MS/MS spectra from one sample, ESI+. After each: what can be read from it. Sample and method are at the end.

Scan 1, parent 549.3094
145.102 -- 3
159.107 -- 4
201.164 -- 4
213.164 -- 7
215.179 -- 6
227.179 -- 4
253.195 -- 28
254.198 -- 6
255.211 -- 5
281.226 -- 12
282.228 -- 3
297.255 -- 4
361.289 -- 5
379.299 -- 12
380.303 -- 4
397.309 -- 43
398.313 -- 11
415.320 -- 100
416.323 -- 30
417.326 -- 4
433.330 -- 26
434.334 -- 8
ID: Best ion formula, uncertain: C27H49O9S+. Another ion of the same compound would help confirm this. Retention 4.3 min.

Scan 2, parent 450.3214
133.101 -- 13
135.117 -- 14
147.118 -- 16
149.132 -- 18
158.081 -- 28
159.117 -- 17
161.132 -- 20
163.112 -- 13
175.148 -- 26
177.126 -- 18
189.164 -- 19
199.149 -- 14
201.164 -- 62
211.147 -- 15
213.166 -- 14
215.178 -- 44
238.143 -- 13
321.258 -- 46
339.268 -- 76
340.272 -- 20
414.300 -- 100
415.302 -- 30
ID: Likely Glycoursodeoxycholic acid, CC(CCC(=O)NCC(=O)O)C1CCC2C3C(O)CC4CC(O)CCC4(C)C3CCC12C (C26H43NO5, [M+H]+). Class: Steroids and steroid derivatives. Confidence 0.83. Retention 4.9 min.
Possible structures for C26H43NO5 [M+H]+ (probability): 0.83 Glycoursodeoxycholic acid, CC(CCC(=O)NCC(=O)O)C1CCC2C3C(O)CC4CC(O)CCC4(C)C3CCC12C; 0.03 glycodeoxycholic acid, CC(CCC(=O)NCC(=O)O)C1CCC2C3CCC4CC(O)CCC4(C)C3CC(O)C12C; 0.14 none of these
Peak assignments: 133.101 C10H13+; 135.117 C10H15+; 149.132 C11H17+; 158.081 C7H12NO3+; 159.117 C12H15+; 161.132 C12H17+; 163.112 C11H15O+; 175.148 C13H19+; 177.126 C12H17O+; 189.164 C14H21+; 199.149 C15H19+; 201.164 C15H21+; 211.147 C16H19+; 238.143 C13H20NO3+; 321.258 C24H33+; 339.268 C24H35O+; 414.300 C26H40NO3+

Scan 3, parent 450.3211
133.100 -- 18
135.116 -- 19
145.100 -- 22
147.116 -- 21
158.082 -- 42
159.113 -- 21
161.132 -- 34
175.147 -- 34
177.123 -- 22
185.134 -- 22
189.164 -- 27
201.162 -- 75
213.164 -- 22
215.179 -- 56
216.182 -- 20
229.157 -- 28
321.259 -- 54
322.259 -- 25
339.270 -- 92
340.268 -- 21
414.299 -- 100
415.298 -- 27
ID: Likely Glycoursodeoxycholic acid, CC(CCC(=O)NCC(=O)O)C1CCC2C3C(O)CC4CC(O)CCC4(C)C3CCC12C (C26H43NO5, [M+H]+). Retention 5.0 min.

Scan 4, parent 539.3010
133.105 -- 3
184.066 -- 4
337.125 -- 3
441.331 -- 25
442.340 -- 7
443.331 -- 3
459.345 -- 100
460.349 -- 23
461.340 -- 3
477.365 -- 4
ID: Likely formula C27H48O7S ([M+Na]+, ion C27H48NaO7S+). Confidence 0.86. Retention 5.2 min.
Peak assignments: 459.345 C27H48NaO4+

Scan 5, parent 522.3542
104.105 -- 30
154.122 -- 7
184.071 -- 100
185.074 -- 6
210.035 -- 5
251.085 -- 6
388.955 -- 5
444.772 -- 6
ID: Best ion formula, uncertain: C26H53NO7P+. Another ion of the same compound would help confirm this. Retention 6.0 min.

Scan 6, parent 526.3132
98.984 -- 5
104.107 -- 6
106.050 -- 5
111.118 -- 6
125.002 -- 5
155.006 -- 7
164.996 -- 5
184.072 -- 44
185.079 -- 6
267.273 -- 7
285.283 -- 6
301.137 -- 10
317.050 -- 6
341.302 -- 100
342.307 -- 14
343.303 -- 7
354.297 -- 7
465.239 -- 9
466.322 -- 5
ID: Composition C24H49NO9P+; not identified further. A better scan would help confirm this. Retention 6.3 min.

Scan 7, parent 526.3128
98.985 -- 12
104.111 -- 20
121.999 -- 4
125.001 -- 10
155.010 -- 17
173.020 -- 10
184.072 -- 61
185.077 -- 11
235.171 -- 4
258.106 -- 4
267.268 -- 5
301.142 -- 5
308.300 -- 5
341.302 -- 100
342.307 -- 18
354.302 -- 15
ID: Composition C24H49NO9P+; not identified further. A better scan would help confirm this. Retention 6.3 min.

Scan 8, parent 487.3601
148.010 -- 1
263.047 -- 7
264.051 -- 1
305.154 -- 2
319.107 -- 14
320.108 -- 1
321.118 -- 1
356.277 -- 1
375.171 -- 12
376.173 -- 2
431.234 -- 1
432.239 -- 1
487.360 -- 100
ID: Best ion formula, uncertain: C25H52NaO7+. Another ion of the same compound would help confirm this. Retention 6.8 min.

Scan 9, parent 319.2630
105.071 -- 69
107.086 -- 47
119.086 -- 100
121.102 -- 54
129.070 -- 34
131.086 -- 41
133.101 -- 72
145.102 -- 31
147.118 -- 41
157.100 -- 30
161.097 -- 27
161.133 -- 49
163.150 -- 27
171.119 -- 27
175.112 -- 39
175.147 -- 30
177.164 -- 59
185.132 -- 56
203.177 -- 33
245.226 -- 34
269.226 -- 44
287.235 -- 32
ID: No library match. Formula: undetermined. Neutral losses: CH4O to 287.235. Fragments with one fitting formula: 133.101 C10H13+, 121.102 C9H13+, 107.086 C8H11+. Retention 7.9 min.

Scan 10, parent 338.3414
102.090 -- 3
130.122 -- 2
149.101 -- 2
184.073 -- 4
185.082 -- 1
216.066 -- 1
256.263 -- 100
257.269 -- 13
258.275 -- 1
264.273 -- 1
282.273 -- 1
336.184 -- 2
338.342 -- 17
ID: Composition C22H44NO+; not identified further. A better scan would help confirm this. Confidence 0.94. Retention 8.0 min.
Possible structures for C22H43NO [M+H]+ (probability): 0.18 N-cyclohexylhexadecanamide, CCCCCCCCCCCCCCCC(=O)NC1CCCCC1; 0.82 none of these
Peak assignments: 256.263 C16H34NO+; 338.342 C22H44NO+ precursor

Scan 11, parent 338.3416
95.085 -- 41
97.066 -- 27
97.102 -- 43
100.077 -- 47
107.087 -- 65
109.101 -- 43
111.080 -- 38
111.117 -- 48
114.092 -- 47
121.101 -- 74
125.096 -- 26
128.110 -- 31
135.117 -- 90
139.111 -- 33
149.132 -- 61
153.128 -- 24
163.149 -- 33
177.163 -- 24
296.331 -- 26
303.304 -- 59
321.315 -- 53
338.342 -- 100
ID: A weak lead: FA 22:1 amide, C22H43NO, [M+H]+. Confidence 0.50. Retention 8.2 min.
Peak assignments: 95.085 C7H11+; 97.102 C7H13+; 100.077 C5H10NO+; 109.101 C8H13+; 111.080 C7H11O+; 111.117 C8H15+; 114.092 C6H12NO+; 121.101 C9H13+; 125.096 C8H13O+; 135.117 C10H15+; 139.111 C9H15O+; 149.132 C11H17+; 177.163 C13H21+; 296.331 C20H42N+; 303.304 C22H39+; 321.315 C22H41O+; 338.342 C22H44NO+ precursor

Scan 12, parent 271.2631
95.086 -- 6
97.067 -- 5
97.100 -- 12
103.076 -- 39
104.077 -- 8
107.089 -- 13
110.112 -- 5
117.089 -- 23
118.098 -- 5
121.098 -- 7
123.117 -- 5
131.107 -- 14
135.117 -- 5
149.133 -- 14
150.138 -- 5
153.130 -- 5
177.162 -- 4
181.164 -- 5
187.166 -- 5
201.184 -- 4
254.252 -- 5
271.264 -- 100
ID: Composition C17H35O2+; not identified further. Retention 8.2 min.

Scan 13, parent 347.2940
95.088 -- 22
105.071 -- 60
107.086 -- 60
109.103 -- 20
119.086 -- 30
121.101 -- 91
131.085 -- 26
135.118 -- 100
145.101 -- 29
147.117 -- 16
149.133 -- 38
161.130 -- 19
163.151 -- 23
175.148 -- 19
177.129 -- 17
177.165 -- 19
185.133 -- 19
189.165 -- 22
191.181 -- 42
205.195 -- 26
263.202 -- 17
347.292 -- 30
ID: A weak lead: FA 22:4 methyl ester, C23H38O2, [M+H]+. A better scan would help confirm this. Confidence 0.56. Retention 8.3 min.
Peak assignments: 105.071 C8H9+; 107.086 C8H11+; 119.086 C9H11+; 121.101 C9H13+; 131.085 C10H11+; 135.118 C10H15+; 145.101 C11H13+; 147.117 C11H15+; 175.148 C13H19+; 185.133 C14H17+; 205.195 C15H25+; 347.292 C23H39O2+ precursor

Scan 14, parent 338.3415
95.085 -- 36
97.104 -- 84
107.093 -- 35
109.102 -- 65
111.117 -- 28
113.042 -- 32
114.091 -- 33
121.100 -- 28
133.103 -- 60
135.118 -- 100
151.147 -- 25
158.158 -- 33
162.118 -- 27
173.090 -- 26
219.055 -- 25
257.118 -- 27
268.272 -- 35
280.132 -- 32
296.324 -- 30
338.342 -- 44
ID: Likely formula C22H43NO ([M+H]+, ion C22H44NO+). Retention 8.8 min.

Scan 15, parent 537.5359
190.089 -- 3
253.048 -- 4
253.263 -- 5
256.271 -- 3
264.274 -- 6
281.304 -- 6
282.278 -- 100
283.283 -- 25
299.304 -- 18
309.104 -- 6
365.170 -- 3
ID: Likely formula C34H68N2O2 ([M+H]+, ion C34H69N2O2+). A better scan would help confirm this. Confidence 0.87. Retention 9.0 min.
Possible structures for C34H68N2O2 [M+H]+ (probability): 0.37 N-[2-(hexadecanoylamino)ethyl]hexadecanamide, CCCCCCCCCCCCCCCC(=O)NCCNC(=O)CCCCCCCCCCCCCCC; 0.03 2-hexyl-N-[2-(2-hexyldecanoylamino)ethyl]decanamide, CCCCCCCCC(CCCCCC)C(=O)NCCNC(=O)C(CCCCCC)CCCCCCCC; 0.60 none of these
Peak assignments: 253.263 C16H33N2+; 282.278 C18H36NO+

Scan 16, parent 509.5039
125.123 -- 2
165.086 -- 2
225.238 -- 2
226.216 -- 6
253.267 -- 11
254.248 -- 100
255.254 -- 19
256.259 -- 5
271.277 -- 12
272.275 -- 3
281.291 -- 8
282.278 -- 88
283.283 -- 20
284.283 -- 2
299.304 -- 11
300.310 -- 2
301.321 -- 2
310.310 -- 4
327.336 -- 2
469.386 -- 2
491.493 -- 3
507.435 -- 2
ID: Tentatively N-[2-(tetradecanoylamino)ethyl]hexadecanamide, CCCCCCCCCCCCCCCC(=O)NCCNC(=O)CCCCCCCCCCCCC or a related isomer (C32H64N2O2, [M+H]+). Class: Fatty Acyls. Confidence 0.50. Retention 9.2 min.
Possible structures for C32H64N2O2 [M+H]+ (probability): 0.50 N-[2-(tetradecanoylamino)ethyl]hexadecanamide, CCCCCCCCCCCCCCCC(=O)NCCNC(=O)CCCCCCCCCCCCC; 0.50 none of these
Peak assignments: 226.216 C14H28NO+; 254.248 C16H32NO+; 282.278 C18H36NO+; 310.310 C20H40NO+

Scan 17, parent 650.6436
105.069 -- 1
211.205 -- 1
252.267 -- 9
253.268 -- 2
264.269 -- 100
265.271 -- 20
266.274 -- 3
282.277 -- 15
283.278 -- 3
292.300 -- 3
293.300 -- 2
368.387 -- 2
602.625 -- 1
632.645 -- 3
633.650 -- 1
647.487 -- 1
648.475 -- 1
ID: Composition C42H84NO3+; not identified further. A better scan would help confirm this. Retention 9.3 min.

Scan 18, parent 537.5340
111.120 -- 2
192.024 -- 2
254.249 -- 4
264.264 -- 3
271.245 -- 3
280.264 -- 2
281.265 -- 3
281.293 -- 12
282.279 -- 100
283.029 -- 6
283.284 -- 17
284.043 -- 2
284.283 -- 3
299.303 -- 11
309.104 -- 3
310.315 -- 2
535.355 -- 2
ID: Tentatively N-(1-amino-3-hydroxyoctadec-4-en-2-yl)hexadecanamide, CCCCCCCCCCCCCC=CC(O)C(CN)NC(=O)CCCCCCCCCCCCCCC or a related isomer (C34H68N2O2, [M+H]+). A better scan would help confirm this. Confidence 0.53. Retention 9.5 min.
Possible structures for C34H68N2O2 [M+H]+ (probability): 0.53 N-(1-amino-3-hydroxyoctadec-4-en-2-yl)hexadecanamide, CCCCCCCCCCCCCC=CC(O)C(CN)NC(=O)CCCCCCCCCCCCCCC; 0.47 none of these
Peak assignments: 282.279 C18H36NO+

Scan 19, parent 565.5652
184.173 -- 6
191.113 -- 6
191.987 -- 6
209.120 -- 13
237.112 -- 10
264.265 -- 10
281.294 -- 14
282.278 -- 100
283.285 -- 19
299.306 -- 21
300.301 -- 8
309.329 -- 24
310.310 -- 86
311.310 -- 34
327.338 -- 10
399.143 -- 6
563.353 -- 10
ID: Likely N-[2-(hexadecanoylamino)ethyl]octadecanamide, CCCCCCCCCCCCCCCCCC(=O)NCCNC(=O)CCCCCCCCCCCCCCC or a close isomer (C36H72N2O2, [M+H]+). Confidence 0.72. Retention 9.5 min.
Possible structures for C36H72N2O2 [M+H]+ (probability): 0.72 N-[2-(hexadecanoylamino)ethyl]octadecanamide, CCCCCCCCCCCCCCCCCC(=O)NCCNC(=O)CCCCCCCCCCCCCCC; 0.28 none of these
Peak assignments: 281.294 C18H37N2+; 282.278 C18H36NO+; 299.306 C18H39N2O+; 310.310 C20H40NO+; 327.338 C20H43N2O+

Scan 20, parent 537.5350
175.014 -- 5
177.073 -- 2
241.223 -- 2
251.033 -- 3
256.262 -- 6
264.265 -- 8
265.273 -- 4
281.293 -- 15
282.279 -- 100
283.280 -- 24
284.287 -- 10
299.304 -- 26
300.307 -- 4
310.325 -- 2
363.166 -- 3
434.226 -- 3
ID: Likely formula C34H68N2O2 ([M+H]+, ion C34H69N2O2+). A better scan would help confirm this. Confidence 0.75. Retention 9.5 min.
Possible structures for C34H68N2O2 [M+H]+ (probability): 0.36 N-[2-(hexadecanoylamino)ethyl]hexadecanamide, CCCCCCCCCCCCCCCC(=O)NCCNC(=O)CCCCCCCCCCCCCCC; 0.64 none of these
Peak assignments: 282.279 C18H36NO+

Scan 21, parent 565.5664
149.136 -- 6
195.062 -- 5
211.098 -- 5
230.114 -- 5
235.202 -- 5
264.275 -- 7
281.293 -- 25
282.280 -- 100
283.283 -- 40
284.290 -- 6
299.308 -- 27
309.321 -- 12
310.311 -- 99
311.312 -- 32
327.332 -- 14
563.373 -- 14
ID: Composition C36H73N2O2+; not identified further. A better scan would help confirm this. Retention 9.5 min.

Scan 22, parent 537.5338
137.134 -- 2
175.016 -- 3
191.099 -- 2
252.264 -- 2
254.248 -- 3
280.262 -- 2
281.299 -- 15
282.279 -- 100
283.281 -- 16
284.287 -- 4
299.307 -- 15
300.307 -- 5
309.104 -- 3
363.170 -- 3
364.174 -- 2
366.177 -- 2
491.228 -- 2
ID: Best ion formula, uncertain: C34H69N2O2+. A better scan would help confirm this. Confidence 0.66. Retention 9.5 min.
Possible structures for C34H68N2O2 [M+H]+ (probability): 0.31 N-[2-(hexadecanoylamino)ethyl]hexadecanamide, CCCCCCCCCCCCCCCC(=O)NCCNC(=O)CCCCCCCCCCCCCCC; 0.69 none of these
Peak assignments: 282.279 C18H36NO+

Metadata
Source given for the study: Chordata
Mass spectrometer: maXis
Extract: methanol (100%)
Material: feces (bile acid extract)
Health: no disease reported
Animal group: fish
Method: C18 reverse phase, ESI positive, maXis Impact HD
Study: TEST Bile Acids
Keywords: Bile Acids
Accession: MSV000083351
